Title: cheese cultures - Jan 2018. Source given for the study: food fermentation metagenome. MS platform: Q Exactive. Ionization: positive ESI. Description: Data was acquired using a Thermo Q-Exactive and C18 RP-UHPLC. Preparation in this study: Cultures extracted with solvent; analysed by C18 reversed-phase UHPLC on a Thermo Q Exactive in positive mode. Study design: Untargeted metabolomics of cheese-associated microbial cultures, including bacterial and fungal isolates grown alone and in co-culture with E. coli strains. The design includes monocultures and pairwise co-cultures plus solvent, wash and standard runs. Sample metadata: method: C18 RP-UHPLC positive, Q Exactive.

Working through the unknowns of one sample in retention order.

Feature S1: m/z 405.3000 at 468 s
55.055 (3), 57.070 (4), 67.055 (15, C5H7+), 69.070 (5, C5H9+), 71.049 (100, C4H7O+), 71.086 (11, C5H11+), 79.054 (23, C6H7+), 81.070 (37, C6H9+), 83.086 (5, C6H11+), 91.054 (11, C7H7+), 93.070 (30, C7H9+), 95.085 (25, C7H11+), 99.080 (11, C6H11O+), 105.070 (12, C8H9+), 107.086 (23, C8H11+), 109.101 (14, C8H13+), 117.070 (3), 119.086 (14, C9H11+), 121.101 (33, C9H13+), 131.085 (13, C10H11+), 133.101 (18, C10H13+), 135.117 (27, C10H15+), 145.086 (13, C7H13O3+), 145.101 (13, C11H13+), 147.117 (12, C11H15+), 149.133 (18, C11H17+), 159.117 (16, C12H15+), 161.133 (11, C12H17+), 163.148 (3), 173.119 (6), 173.133 (12, C13H17+), 187.147 (4, C14H19+), 243.210 (15, C18H27+), 261.221 (31, C18H29O+), 317.247 (8, C21H33O2+ (loss of C4H8O2)), 405.301 (80, precursor)
What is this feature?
Ion formula probably C25H41O4+.

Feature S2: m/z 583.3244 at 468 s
57.034 (2), 57.070 (18, C4H9+), 67.055 (3), 69.070 (4, C5H9+), 71.086 (14, C5H11+), 81.070 (11, C6H9+), 83.086 (5, C6H11+), 85.101 (11, C6H13+), 95.086 (14, C7H11+), 97.101 (8, C7H13+), 98.984 (27, H4O4P+), 109.028 (5, C6H5O2+), 109.101 (9, C8H13+), 111.117 (3), 125.951 (2), 155.011 (100, C3H8O5P+), 156.014 (3), 171.839 (2), 317.061 (4), 341.305 (56, C21H41O3+), 342.310 (3), 389.180 (2), 391.026 (2), 421.272 (2), 486.351 (3), 510.236 (2)
What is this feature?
Likely the lipid LPI 18:0 (C27H53O12P, [M+H-H2O]+).

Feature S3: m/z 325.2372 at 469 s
55.055 (10, C4H7+), 57.034 (3), 57.070 (4, C4H9+), 62.060 (2), 67.055 (44, C5H7+), 69.070 (29, C5H9+), 71.049 (9, C4H7O+), 71.086 (100, C5H11+), 72.089 (2), 79.054 (27, C6H7+), 81.070 (16, C6H9+), 83.086 (15, C6H11+), 85.065 (5, C5H9O+), 91.054 (3), 93.070 (52, C7H9+), 95.086 (10, C7H11+), 97.065 (5, C6H9O+), 97.101 (4, C7H13+), 99.080 (89, C6H11O+), 100.084 (3), 107.086 (42, C8H11+), 109.101 (5, C8H13+), 111.080 (4, C7H11O+), 121.101 (4, C9H13+), 135.117 (70, C10H15+), 136.120 (3), 153.127 (5, C10H17O+), 261.895 (2), 325.238 (50, precursor)
Which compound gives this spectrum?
Ion formula probably C19H33O4+.

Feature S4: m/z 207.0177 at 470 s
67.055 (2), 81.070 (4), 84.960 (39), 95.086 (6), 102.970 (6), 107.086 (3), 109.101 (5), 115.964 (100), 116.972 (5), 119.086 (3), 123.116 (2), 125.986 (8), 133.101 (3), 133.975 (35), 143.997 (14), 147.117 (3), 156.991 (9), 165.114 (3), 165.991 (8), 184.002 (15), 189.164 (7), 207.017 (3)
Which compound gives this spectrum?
Likely inorganic or metal-containing ion. A better scan would help confirm this.

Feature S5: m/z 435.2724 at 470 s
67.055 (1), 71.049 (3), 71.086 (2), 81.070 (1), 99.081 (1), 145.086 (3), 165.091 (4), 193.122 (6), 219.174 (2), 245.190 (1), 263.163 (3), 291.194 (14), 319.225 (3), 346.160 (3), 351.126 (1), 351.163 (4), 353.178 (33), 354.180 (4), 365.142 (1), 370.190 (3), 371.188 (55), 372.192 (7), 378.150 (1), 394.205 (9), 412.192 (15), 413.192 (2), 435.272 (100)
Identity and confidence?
Fragments with one fitting formula: 145.086 C7H13O3+, 71.049 C4H7O+.

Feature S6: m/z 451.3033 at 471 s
57.070 (11, C4H9+), 66.956 (4), 71.086 (18, C5H11+), 73.065 (4, C4H9O+), 85.101 (7, C6H13+), 89.060 (42), 130.064 (5), 133.086 (8), 144.111 (5), 257.211 (10, C15H29O3+), 299.687 (4), 363.147 (5), 384.399 (5), 411.138 (7), 411.271 (46, C21H40NaO6+ (loss of C3H4)), 451.303 (100, precursor)
Identity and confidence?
Ion formula probably C24H44NaO6+.
Structure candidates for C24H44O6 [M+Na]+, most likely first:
  Sorbitan monooleate, CCCCCCCCC=CCCCCCCCC(=O)OCC(O)C1OCC(O)C1O (0.22)
  not listed (0.78)

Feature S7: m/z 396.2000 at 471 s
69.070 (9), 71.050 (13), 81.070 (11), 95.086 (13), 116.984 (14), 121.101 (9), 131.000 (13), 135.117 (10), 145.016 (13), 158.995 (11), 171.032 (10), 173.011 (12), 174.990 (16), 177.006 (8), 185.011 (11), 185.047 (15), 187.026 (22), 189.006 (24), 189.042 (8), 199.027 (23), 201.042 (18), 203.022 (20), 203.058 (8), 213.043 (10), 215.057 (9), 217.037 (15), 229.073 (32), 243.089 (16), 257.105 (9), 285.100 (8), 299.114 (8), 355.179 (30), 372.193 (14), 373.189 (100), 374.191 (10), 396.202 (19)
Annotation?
Fragments with one fitting formula: 135.117 C10H15+, 121.101 C9H13+, 95.086 C7H11+, 81.070 C6H9+, 71.050 C4H7O+, 69.070 C5H9+.

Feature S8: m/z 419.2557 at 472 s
55.055 (4, C4H7+), 57.034 (3), 57.070 (4, C4H9+), 67.055 (9, C5H7+), 69.070 (14, C5H9+), 71.086 (3), 79.055 (3), 81.070 (15, C6H9+), 83.086 (14, C6H11+), 85.101 (2), 93.070 (5, C7H9+), 95.086 (17, C7H11+), 97.065 (4), 97.101 (11, C7H13+), 98.984 (33, H4O4P+), 107.086 (4, C8H11+), 109.101 (11, C8H13+), 111.080 (4, C7H11O+), 111.117 (6, C8H15+), 121.101 (12, C9H13+), 123.117 (4, C9H15+), 135.117 (11, C10H15+), 149.133 (5, C11H17+), 151.148 (2), 155.010 (100, C3H8O5P+), 163.148 (3), 169.027 (4), 247.242 (8, C18H31+), 265.253 (13, C18H33O+), 337.205 (8), 355.216 (27), 356.220 (2), 373.226 (7), 378.232 (3)
Best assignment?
[M+H]+ of C21H39O6P; a weak lead is CPA(18:1(9Z)/0:0), CCCCCCCCC=CCCCCCCCC(=O)OCC1COP(=O)(O)O1 or something close to it. Class: Glycerophospholipids.

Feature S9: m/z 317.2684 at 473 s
55.055 (15, C4H7+), 57.034 (7, C3H5O+), 57.070 (97, C4H9+), 62.048 (3), 67.055 (19, C5H7+), 69.070 (60, C5H9+), 71.086 (65, C5H11+), 75.059 (3), 81.070 (75, C6H9+), 83.086 (51, C6H11+), 85.101 (51, C6H13+), 95.086 (100, C7H11+), 97.101 (36, C7H13+), 109.101 (60, C8H13+), 111.117 (30, C8H15+), 123.117 (29, C9H15+), 125.133 (7, C9H17+), 137.132 (17, C10H17+), 149.005 (3), 151.148 (18, C11H19+), 153.901 (4), 195.896 (4), 243.232 (8, C15H31O2+ (loss of C3H6O2)), 267.756 (4), 299.258 (82, C18H35O3+ (loss of H2O))
Annotation?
Tentatively the lipid MG 15:0 (C18H36O4, [M+H]+).

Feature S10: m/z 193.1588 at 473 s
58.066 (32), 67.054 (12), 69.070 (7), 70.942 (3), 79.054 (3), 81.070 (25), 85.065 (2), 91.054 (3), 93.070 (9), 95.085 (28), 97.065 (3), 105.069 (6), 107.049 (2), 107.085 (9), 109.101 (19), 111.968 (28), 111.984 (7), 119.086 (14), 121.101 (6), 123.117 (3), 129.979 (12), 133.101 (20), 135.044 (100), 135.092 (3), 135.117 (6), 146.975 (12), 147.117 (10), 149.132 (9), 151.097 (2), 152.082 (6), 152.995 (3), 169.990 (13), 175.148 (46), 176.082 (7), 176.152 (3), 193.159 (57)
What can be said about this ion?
C13H21O+; most likely C13H20O as [M+H]+. No structure assigned.

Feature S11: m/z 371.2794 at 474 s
55.055 (6, C4H7+), 57.034 (4), 57.070 (43, C4H9+), 67.055 (10, C5H7+), 69.070 (15, C5H9+), 71.049 (14, C4H7O+), 71.086 (31, C5H11+), 81.070 (17, C6H9+), 83.086 (16, C6H11+), 85.101 (25, C6H13+), 89.060 (2), 95.086 (49, C7H11+), 97.101 (8, C7H13+), 109.101 (36, C8H13+), 123.117 (9, C9H15+), 165.164 (5, C12H21+), 183.174 (39, C12H23O+), 184.177 (3), 187.097 (12, C9H15O4+), 201.185 (3), 257.211 (5, C15H29O3+), 299.221 (100, C17H31O4+ (loss of C4H8O)), 300.225 (7)
Which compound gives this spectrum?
Ion formula probably C21H39O5+.

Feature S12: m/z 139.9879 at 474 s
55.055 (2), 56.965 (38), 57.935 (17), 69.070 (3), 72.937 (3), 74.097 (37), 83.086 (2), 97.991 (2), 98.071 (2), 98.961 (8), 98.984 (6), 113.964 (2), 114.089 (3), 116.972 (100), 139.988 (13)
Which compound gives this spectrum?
Likely inorganic or metal-containing ion.

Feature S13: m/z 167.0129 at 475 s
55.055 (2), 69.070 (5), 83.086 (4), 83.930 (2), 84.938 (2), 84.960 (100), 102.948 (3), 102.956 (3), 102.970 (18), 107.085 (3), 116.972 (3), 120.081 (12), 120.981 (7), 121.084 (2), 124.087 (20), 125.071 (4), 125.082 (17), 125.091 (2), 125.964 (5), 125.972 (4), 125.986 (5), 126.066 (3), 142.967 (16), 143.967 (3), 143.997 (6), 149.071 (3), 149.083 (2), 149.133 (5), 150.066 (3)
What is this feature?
Likely inorganic or metal-containing ion. A better scan would help confirm this.

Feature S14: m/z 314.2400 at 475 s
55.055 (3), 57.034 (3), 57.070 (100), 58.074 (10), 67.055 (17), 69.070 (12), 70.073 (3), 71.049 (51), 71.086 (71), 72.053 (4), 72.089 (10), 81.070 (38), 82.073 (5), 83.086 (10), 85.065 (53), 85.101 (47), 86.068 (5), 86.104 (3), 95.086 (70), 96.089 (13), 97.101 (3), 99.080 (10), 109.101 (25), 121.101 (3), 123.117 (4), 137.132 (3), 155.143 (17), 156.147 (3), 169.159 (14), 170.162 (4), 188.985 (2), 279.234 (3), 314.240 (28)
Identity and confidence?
Fragments with one fitting formula: 109.101 C8H13+, 99.080 C6H11O+, 95.086 C7H11+, 85.101 C6H13+, 85.065 C5H9O+, 83.086 C6H11+, 81.070 C6H9+, 71.086 C5H11+, 71.049 C4H7O+, 69.070 C5H9+, 67.055 C5H7+, 57.070 C4H9+.

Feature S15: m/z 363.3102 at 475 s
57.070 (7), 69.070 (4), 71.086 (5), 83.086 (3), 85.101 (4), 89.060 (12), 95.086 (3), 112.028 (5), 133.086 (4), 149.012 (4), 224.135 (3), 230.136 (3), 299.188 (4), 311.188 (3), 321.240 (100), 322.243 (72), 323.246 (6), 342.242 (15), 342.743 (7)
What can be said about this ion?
The ion is C20H43O5+. Some main peaks are unassigned, so the spectrum may be mixed.

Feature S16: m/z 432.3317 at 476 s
57.034 (6, C3H5O+), 57.070 (3), 67.055 (3), 69.070 (11, C5H9+), 71.050 (27, C4H7O+), 71.086 (22, C5H11+), 81.070 (16, C6H9+), 83.086 (14, C6H11+), 89.060 (6), 93.070 (4), 95.085 (22, C7H11+), 97.101 (12, C7H13+), 99.081 (22, C6H11O+), 109.101 (23, C8H13+), 111.117 (4, C8H15+), 119.086 (3), 121.101 (3), 123.117 (13, C9H15+), 127.111 (3), 135.117 (5, C10H15+), 145.086 (100, C7H13O3+), 147.117 (4), 161.133 (3), 173.117 (48, C9H17O3+), 189.164 (3), 243.196 (5, C14H27O3+), 271.226 (15, C16H31O3+), 273.222 (4), 299.222 (5, C17H31O4+), 311.765 (3), 327.253 (24, C19H35O4+), 351.183 (5), 369.194 (18), 371.189 (12), 397.295 (74, C23H41O5+ (loss of H2O + NH3)), 398.301 (10)
Best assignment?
Ion formula probably C23H46NO6+.
